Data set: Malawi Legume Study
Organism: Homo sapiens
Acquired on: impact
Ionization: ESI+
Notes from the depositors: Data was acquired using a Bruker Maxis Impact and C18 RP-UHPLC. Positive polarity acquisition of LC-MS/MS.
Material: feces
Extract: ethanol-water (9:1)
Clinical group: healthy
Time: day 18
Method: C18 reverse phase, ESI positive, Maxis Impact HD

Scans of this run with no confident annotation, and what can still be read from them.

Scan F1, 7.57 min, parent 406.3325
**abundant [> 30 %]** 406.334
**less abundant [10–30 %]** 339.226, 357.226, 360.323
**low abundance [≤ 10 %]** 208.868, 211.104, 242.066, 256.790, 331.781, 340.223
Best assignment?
Best ion formula, uncertain: C25H44NO3+.

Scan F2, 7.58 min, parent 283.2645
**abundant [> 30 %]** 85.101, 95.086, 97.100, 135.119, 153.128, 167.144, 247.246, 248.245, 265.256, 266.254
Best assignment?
The ion is C18H35O2+.

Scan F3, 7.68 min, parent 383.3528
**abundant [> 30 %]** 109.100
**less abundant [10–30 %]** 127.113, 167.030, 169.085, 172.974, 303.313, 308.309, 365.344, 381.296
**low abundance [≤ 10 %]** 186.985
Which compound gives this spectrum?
The ion is C24H47O3+. This scan alone may not settle the call. (p = 0.96).
Peaks: 109.100 = C8H13+; 127.113 = C8H15O+; 365.344 = C24H45O2+

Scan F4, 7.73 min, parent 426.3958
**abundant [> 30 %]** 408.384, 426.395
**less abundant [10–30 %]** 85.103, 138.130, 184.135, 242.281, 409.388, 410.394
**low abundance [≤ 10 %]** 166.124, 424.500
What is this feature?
The ion is C26H52NO3+. This scan alone may not settle the call.

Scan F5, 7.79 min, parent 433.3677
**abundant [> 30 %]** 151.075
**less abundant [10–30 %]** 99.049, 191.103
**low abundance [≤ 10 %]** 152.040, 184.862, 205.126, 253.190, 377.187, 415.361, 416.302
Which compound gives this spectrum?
Best ion formula, uncertain: C28H49O3+. (p = 0.83).
Peaks: 151.075 = C9H11O2+

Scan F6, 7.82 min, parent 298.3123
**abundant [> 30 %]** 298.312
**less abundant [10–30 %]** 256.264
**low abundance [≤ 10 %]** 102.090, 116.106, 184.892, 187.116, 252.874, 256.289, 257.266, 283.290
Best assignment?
Likely formula C19H39NO ([M+H]+, ion C19H40NO+).

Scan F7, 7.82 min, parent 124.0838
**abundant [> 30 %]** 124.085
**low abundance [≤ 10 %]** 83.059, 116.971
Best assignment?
Best ion formula, uncertain: C4H11N3Na+. This scan alone may not settle the call. (p = 0.56).
Peaks: 83.059 = C4H7N2+; 124.085 = precursor

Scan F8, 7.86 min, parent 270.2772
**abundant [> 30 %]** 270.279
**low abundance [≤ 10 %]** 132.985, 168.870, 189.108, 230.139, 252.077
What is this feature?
Best ion formula, uncertain: C17H36NO+. This scan alone may not settle the call.
